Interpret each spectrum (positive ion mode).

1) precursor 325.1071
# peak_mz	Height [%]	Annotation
107.049	100	C7H7O+
109.045	16
123.044	5	C7H7O2+
147.044	5	C9H7O2+
163.039	4
219.065	19	C12H11O4+
262.102	7
325.109	12	C19H17O5+ (precursor)
Annotation: Best ion formula, uncertain: C19H17O5+. Confidence 0.54. Eluted at 212 s.

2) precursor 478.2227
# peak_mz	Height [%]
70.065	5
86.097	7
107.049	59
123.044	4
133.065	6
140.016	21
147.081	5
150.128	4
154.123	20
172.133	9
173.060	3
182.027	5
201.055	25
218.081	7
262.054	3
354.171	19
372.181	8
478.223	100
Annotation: By mass alone: 172.133 C9H18NO2+, 154.123 C9H16NO+, 150.128 C10H16N+, 123.044 C7H7O2+, 107.049 C7H7O+, 86.097 C5H12N+, 70.065 C4H8N+. Ranked ion formulas (unconfirmed): C23H37NNaO6S+ 0.08. Eluted at 195 s.

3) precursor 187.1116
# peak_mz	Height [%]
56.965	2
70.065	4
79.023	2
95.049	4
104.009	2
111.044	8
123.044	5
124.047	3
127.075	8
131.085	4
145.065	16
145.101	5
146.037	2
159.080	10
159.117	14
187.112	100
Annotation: Mass differences fit CO to 159.117, C2H4 to 159.080, C2H2O to 145.101, C3H6 to 145.065. By mass alone: 159.117 C12H15+, 145.101 C11H13+, 131.085 C10H11+, 95.049 C6H7O+. Eluted at 210 s.

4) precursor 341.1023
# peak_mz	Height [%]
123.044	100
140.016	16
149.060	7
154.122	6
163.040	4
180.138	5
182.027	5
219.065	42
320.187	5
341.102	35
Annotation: By mass alone: 154.122 C9H16NO+, 123.044 C7H7O2+. Eluted at 198 s.

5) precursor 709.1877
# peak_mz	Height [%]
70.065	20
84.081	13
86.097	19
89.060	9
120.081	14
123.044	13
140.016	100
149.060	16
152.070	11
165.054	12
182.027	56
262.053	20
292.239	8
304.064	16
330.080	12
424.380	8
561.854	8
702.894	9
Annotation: By mass alone: 123.044 C7H7O2+, 120.081 C8H10N+, 89.060 C4H9O2+, 86.097 C5H12N+, 84.081 C5H10N+, 70.065 C4H8N+. Eluted at 193 s.

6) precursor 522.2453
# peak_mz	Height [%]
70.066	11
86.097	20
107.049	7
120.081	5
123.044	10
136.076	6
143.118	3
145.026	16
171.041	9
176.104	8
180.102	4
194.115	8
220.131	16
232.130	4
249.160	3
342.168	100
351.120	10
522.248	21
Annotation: By mass alone: 136.076 C8H10NO+, 123.044 C7H7O2+, 107.049 C7H7O+, 86.097 C5H12N+, 70.066 C4H8N+. Ranked ion formulas (unconfirmed): C28H37NNaO7+ 0.16. Eluted at 193 s.

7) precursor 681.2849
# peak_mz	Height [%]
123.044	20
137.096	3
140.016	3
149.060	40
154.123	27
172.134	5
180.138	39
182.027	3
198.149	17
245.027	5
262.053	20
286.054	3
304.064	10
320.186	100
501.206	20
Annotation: By mass alone: 154.123 C9H16NO+, 123.044 C7H7O2+. Eluted at 197 s.

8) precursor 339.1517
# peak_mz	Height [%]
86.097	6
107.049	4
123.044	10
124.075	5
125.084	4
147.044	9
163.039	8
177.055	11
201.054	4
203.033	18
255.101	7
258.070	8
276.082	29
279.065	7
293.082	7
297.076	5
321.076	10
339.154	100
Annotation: By mass alone: 123.044 C7H7O2+, 107.049 C7H7O+, 86.097 C5H12N+. Eluted at 201 s.

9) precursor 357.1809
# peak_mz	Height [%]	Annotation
69.070	12	C5H9+
86.096	4	C5H12N+
96.044	80	C5H6NO+
97.065	5	C6H9O+
107.049	4	C7H7O+
120.081	43	C8H10N+
123.044	10	C7H7O2+
146.060	23	C9H8NO+
163.075	4	C10H11O2+
166.086	24	C9H12NO2+
192.066	4	C10H10NO3+
205.050	5	C11H9O4+
247.060	14
254.212	7
297.076	2
325.114	3
357.181	100	C20H25N2O4+ (precursor)
Annotation: C20H25N2O4+; most likely C20H24N2O4 as [M+H]+. No structure assigned. Confidence 0.84. Eluted at 194 s.

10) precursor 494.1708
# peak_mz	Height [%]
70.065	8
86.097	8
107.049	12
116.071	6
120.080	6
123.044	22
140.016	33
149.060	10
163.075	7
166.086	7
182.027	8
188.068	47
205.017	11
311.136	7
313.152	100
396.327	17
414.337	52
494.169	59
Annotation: By mass alone: 123.044 C7H7O2+, 116.071 C5H10NO2+, 107.049 C7H7O+, 86.097 C5H12N+, 70.065 C4H8N+. Eluted at 213 s.

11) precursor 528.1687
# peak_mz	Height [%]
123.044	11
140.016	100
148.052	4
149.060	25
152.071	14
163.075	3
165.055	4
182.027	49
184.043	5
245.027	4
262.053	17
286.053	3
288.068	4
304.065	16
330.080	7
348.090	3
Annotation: Ranked ion formulas (unconfirmed): C27H30NO8S+ 0.79. The first would be C27H29NO8S as [M+H]+. If C27H30NO8S+: fragments: 330.080 C17H16NO4S+, 304.065 C15H14NO4S+, 262.053 C13H12NO3S+, 184.043 C8H10NO2S+, 182.027 C8H8NO2S+, 165.055 C9H9O3+, 152.071 C8H10NO2+, 149.060 C9H9O2+, 140.016 C6H6NOS+, 123.044 C7H7O2+. Eluted at 186 s.

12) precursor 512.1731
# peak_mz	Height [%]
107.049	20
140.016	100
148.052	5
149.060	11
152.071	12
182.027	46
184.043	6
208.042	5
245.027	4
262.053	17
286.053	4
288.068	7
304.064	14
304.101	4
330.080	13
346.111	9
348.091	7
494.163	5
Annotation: Ranked ion formulas (unconfirmed): C27H30NO7S+ 0.85. The first would be C27H29NO7S as [M+H]+. If C27H30NO7S+: assigned ions: 494.163 C27H28NO6S+, 348.091 C17H18NO5S+, 346.111 C18H20NO4S+, 330.080 C17H16NO4S+, 304.064 C15H14NO4S+, 288.068 C15H14NO3S+, 286.053 C15H12NO3S+, 262.053 C13H12NO3S+, 208.042 C10H10NO2S+, 184.043 C8H10NO2S+, 182.027 C8H8NO2S+, 152.071 C8H10NO2+, 149.060 C9H9O2+, 140.016 C6H6NOS+, 107.049 C7H7O+. Eluted at 197 s.

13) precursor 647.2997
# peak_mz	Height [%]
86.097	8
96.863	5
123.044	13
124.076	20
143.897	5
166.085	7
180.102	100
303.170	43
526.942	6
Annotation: By mass alone: 124.076 C7H10NO+, 123.044 C7H7O2+, 86.097 C5H12N+. Eluted at 213 s.

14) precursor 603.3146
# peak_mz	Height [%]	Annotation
70.065	10	C4H8N+
72.081	18	C4H10N+
86.096	46	C5H12N+
102.055	31	C4H8NO2+
118.086	12	C5H12NO2+
130.065	13	C9H8N+
132.081	17	C9H10N+
143.118	91	C7H15N2O+
144.081	10	C10H10N+
157.061	11	C6H9N2O3+
159.092	100	C10H11N2+
171.113	49	C8H15N2O2+
270.124	17	C15H16N3O2+
287.139	50	C16H19N2O3+
298.119	14	C16H16N3O3+
300.155	19	C13H22N3O5+
304.165	37	C16H22N3O3+
316.127	8
Annotation: Tentatively CC(C)CC(NC(=O)C(CCC(=O)O)NC(=O)CN)C(=O)NC(C(=O)NC(Cc1c[nH]c2ccccc12)C(=O)O)C(C)C or a related isomer (C29H42N6O8, [M+H]+). Confidence 0.52. Eluted at 185 s.

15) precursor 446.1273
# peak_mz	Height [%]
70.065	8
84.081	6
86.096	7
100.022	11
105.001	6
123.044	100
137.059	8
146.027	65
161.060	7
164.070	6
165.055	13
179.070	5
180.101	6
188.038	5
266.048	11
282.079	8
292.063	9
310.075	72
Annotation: By mass alone: 123.044 C7H7O2+, 86.096 C5H12N+, 84.081 C5H10N+, 70.065 C4H8N+. Eluted at 197 s.

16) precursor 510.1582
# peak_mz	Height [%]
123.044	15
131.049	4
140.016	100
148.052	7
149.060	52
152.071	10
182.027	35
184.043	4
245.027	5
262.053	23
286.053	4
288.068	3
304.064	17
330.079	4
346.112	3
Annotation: Ranked ion formulas (unconfirmed): C27H28NO7S+ 0.61. The first would be C27H27NO7S as [M+H]+. If C27H28NO7S+: fragment formulas: 304.064 C15H14NO4S+, 262.053 C13H12NO3S+, 245.027 C13H9O3S+, 182.027 C8H8NO2S+, 152.071 C8H10NO2+, 149.060 C9H9O2+, 140.016 C6H6NOS+, 123.044 C7H7O2+. Eluted at 187 s.

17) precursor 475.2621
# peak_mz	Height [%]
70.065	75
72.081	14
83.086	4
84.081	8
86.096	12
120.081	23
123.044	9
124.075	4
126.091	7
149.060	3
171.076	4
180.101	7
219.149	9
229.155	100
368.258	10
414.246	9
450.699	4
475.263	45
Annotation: Ranked ion formulas (unconfirmed): C26H39N2O4S+ 0.65. The first would be C26H38N2O4S as [M+H]+. If C26H39N2O4S+: fragments: 414.246 C25H36NO2S+, 368.258 C24H34NO2+, 229.155 C11H21N2O3+, 219.149 C13H19N2O+, 180.101 C10H14NO2+, 171.076 C7H11N2O3+, 126.091 C7H12NO+, 123.044 C7H7O2+, 120.081 C8H10N+, 86.096 C5H12N+, 84.081 C5H10N+, 83.086 C6H11+, 72.081 C4H10N+, 70.065 C4H8N+. Eluted at 187 s.

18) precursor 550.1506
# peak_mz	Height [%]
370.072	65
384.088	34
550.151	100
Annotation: Ranked ion formulas (unconfirmed): C32H24NO8+ 0.15. Eluted at 186 s.

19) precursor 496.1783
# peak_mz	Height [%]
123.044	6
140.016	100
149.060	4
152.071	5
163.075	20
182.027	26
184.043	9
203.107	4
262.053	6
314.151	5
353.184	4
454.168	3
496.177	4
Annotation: Ranked ion formulas (unconfirmed): C27H30NO6S+ 0.78. The first would be C27H29NO6S as [M+H]+. If C27H30NO6S+: peaks explained: 262.053 C13H12NO3S+, 203.107 C13H15O2+, 184.043 C8H10NO2S+, 182.027 C8H8NO2S+, 163.075 C10H11O2+, 152.071 C8H10NO2+, 149.060 C9H9O2+, 140.016 C6H6NOS+, 123.044 C7H7O2+. Eluted at 205 s.

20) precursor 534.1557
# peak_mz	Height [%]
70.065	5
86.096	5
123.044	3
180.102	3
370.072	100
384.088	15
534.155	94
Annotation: Ranked ion formulas (unconfirmed): C20H28N3O14+ 0.53. The first would be C20H27N3O14 as [M+H]+. If C20H28N3O14+: peaks explained: 384.088 C11H18N3O12+, 370.072 C10H16N3O12+, 86.096 C5H12N+, 70.065 C4H8N+. Eluted at 199 s.

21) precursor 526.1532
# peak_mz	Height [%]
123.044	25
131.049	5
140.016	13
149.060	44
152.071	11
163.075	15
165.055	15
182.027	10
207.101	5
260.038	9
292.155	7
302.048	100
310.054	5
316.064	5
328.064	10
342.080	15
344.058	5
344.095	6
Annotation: By mass alone: 152.071 C8H10NO2+, 123.044 C7H7O2+. Ranked ion formulas (unconfirmed): C27H28NO8S+ 0.50. Eluted at 208 s.

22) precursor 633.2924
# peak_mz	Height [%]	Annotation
70.065	13	C4H8N+
72.081	14	C4H10N+
86.097	21	C5H12N+
120.081	15	C8H10N+
170.791	8
180.102	9	C10H14NO2+
255.233	8
343.130	17	C18H19N2O5+
376.166	27	C22H22N3O3+
392.198	12
436.185	11	C21H28N2O8+•
450.204	38
465.226	27	C28H33O6+
491.211	11	C32H29NO4+•
508.207	100	C27H30N3O7+
509.214	39	C27H31N3O7+•
510.224	9	C27H32N3O7+
633.297	23	C34H41N4O8+ (precursor)
Annotation: Best ion formula, uncertain: C34H41N4O8+. Confidence 0.59. Eluted at 199 s.

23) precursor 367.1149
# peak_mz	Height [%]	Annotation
75.044	5	C3H7O2+
81.034	7	C5H5O+
85.028	9	C4H5O2+
95.085	6	C7H11+
99.044	13	C5H7O2+
107.049	11	C7H7O+
109.028	6	C6H5O2+
123.044	12	C7H7O2+
127.039	6	C6H7O3+
141.055	17	C7H9O3+
155.070	30	C8H11O3+
159.065	6	C7H11O4+
164.842	5
197.013	7
223.027	8
239.024	6
263.060	11
367.116	100	C19H20NaO6+ (precursor)
Annotation: Best ion formula, uncertain: C19H20NaO6+. Confidence 0.73. Eluted at 208 s.

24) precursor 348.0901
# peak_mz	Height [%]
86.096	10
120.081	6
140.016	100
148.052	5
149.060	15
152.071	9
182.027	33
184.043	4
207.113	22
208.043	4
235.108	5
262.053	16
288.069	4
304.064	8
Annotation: Ranked ion formulas (unconfirmed): C17H18NO5S+ 0.55. The first would be C17H17NO5S as [M+H]+. If C17H18NO5S+: main product ions: 304.064 C15H14NO4S+, 262.053 C13H12NO3S+, 208.043 C10H10NO2S+, 184.043 C8H10NO2S+, 182.027 C8H8NO2S+, 152.071 C8H10NO2+, 149.060 C9H9O2+, 140.016 C6H6NOS+, 120.081 C8H10N+, 86.096 C5H12N+. Eluted at 187 s.

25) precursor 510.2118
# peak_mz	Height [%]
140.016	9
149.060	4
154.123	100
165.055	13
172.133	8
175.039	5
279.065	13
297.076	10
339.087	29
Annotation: By mass alone: 172.133 C9H18NO2+, 154.123 C9H16NO+. Eluted at 204 s.

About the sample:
Source: Homo sapiens
Acquired on: Q Exactive
Study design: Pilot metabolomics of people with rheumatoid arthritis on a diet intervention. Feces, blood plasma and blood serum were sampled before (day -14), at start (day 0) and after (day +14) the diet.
Run details: treatment: Rox diet; clinical group: rheumatoid arthritis; time: day 0 of diet; material: feces
Project: Pilot Data - Human Rheumatoid arthritis
